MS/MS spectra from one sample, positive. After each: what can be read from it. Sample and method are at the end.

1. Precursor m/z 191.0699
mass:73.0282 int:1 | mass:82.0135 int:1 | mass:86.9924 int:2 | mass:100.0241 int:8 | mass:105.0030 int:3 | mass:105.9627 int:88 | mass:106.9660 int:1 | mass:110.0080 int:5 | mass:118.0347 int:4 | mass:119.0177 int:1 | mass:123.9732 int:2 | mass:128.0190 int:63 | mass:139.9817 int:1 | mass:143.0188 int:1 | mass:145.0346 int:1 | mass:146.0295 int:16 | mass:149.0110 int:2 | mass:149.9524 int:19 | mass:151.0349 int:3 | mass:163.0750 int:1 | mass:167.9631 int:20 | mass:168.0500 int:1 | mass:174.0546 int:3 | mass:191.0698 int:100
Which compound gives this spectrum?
Best ion formula, uncertain: C11H11O3+. This scan alone may not settle the call. Some main peaks are unassigned, so the spectrum may be mixed. Eluted at 0.2 min.

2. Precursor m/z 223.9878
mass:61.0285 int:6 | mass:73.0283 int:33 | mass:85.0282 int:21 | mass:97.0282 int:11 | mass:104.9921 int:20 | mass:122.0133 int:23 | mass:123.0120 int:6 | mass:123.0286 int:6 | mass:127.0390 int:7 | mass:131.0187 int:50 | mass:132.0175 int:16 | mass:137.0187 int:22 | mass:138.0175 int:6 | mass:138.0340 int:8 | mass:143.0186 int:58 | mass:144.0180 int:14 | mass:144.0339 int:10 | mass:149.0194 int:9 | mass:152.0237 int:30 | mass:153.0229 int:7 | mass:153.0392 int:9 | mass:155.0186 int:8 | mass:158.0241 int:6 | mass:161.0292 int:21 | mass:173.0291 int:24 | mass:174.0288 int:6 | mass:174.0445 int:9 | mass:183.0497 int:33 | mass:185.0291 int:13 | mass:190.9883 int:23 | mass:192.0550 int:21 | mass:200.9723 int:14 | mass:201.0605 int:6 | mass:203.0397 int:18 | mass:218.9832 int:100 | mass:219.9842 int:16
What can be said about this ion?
Reads as inorganic or metal-containing ion. This scan alone may not settle the call. (p = 0.78). Eluted at 0.2 min.

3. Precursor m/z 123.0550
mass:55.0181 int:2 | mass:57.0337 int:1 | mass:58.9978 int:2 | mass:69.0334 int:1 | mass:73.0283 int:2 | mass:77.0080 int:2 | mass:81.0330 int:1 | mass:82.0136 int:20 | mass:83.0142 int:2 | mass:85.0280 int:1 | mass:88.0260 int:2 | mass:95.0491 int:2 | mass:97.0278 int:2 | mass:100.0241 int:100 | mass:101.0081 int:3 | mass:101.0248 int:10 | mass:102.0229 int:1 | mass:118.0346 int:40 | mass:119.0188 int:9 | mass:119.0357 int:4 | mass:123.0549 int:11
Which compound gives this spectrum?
Best ion formula, uncertain: C6H7N2O+. Some main peaks are unassigned, so the spectrum may be mixed. Eluted at 0.2 min.

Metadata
Species: Alternaria
MS platform: Q Exactive
Sample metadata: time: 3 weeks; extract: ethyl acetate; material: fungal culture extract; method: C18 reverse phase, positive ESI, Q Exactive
Dataset: Chemical and Genetic Fungal Diversity
Repository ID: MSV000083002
